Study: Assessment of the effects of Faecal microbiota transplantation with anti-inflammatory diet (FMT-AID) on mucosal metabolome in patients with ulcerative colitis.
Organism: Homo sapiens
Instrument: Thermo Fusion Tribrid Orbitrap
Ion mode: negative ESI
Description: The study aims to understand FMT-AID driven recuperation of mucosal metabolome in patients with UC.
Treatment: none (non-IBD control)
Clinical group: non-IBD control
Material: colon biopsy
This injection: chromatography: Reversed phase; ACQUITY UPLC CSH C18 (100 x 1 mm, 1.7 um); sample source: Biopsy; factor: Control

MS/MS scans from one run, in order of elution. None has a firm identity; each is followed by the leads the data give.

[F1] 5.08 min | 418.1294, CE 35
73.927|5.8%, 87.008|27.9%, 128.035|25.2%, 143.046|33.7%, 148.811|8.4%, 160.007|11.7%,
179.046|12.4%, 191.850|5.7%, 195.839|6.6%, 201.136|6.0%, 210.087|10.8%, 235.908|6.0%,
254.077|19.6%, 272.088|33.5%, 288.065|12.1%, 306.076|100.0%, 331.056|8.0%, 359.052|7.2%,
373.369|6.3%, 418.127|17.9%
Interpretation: Ion C16H24N3O8S-, likely [M-H]- of C16H25N3O8S; structure open. Class: Carboxylic acids and derivatives. Confidence 0.87.
Assigned peaks: 87.008: C3H3O3-; 128.035: C5H6NO3-; 143.046: C5H7N2O3-; 160.007: C5H6NO3S-; 179.046: C8H7N2O3-; 210.087: C9H12N3O3-; 254.077: C10H12N3O5-; 272.088: C10H14N3O6-; 288.065: C10H14N3O5S-; 306.076: C10H16N3O6S-; 418.127: precursor

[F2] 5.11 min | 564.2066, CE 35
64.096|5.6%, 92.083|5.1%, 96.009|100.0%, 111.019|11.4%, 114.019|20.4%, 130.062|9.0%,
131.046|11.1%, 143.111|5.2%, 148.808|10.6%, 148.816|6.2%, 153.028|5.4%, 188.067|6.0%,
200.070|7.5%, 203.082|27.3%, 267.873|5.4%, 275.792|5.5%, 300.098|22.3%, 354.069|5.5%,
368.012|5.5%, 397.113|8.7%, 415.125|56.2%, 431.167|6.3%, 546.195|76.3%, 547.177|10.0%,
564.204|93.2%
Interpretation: Ranked ion formulas (unconfirmed): C19H38N3O14S- (87% of fragment height). If C19H38N3O14S-: fragments: 547.177 C19H35N2O14S-, 546.195 C19H36N3O13S-, 415.125 C15H27O11S-, 368.012 C7H14NO14S-, 354.069 C8H20NO12S-, 300.098 C15H14N3O4-, 203.082 C11H11N2O2-, 188.067 C6H10N3O4-, 131.046 C4H7N2O3-, 130.062 C4H8N3O2-, 114.019 C4H4NO3-, 111.019 C4H3N2O2-, 96.009 C4H2NO2-. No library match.

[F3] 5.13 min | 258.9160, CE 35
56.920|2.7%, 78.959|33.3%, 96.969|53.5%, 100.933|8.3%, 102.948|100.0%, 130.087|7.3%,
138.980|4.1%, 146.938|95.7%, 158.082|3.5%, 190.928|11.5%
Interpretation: Likely inorganic or metal-containing ion. Confidence 0.80. The spectrum may be mixed.
